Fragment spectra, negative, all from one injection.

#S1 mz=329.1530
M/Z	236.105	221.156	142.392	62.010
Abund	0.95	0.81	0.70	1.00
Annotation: Best ion formula, uncertain: C17H26ClO4-. tR 19.9 min. Collision energy 77.

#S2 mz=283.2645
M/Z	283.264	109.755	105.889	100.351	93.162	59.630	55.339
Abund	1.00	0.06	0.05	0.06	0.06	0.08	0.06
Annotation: Best ion formula, uncertain: C18H35O2-. A better scan would help confirm this. tR 19.9 min. Collision energy 77.

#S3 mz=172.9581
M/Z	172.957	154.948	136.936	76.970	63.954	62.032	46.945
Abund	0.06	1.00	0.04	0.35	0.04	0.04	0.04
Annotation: Reads as inorganic or metal-containing ion. A better scan would help confirm this. tR 19.9 min. Collision energy 77.

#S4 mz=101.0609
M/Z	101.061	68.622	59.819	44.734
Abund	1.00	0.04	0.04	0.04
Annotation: Ion formula C5H9O2-; adduct and structure open. A better scan would help confirm this. tR 19.9 min. Collision energy 77.

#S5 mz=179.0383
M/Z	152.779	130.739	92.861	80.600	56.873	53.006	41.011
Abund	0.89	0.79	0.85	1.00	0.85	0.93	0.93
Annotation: Ion formula C6H11O4S-; adduct and structure open. A better scan would help confirm this. Much of the strong signal is not assigned to this ion. tR 19.8 min. Collision energy 77.

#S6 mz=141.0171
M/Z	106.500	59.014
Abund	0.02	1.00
ann	-	C2H3O2- loss of C2H3NaO2
Annotation: Best ion formula, uncertain: C4H6NaO4-. This ion alone may not settle the call. tR 19.9 min. Collision energy 77.

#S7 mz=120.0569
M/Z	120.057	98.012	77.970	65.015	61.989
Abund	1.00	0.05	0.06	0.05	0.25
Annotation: Ion formula C6H6N3-; adduct and structure open. A better scan would help confirm this. The spectrum may be mixed. tR 19.9 min. Collision energy 77.

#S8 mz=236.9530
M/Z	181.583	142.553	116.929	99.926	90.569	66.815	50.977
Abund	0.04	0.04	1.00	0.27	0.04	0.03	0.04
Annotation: Reads as inorganic or metal-containing ion. A better scan would help confirm this. tR 19.9 min. Collision energy 77.

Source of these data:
Source: Escherichia coli
Acquired on: Thermo Orbitrap Exploris 240
Preparation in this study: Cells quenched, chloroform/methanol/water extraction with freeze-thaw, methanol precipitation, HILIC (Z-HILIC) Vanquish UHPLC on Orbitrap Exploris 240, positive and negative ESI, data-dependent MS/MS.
Sample: time: 4 h; strain: clinical isolate; dose: 4x MIC; material: bacterial cell pellet
Dataset: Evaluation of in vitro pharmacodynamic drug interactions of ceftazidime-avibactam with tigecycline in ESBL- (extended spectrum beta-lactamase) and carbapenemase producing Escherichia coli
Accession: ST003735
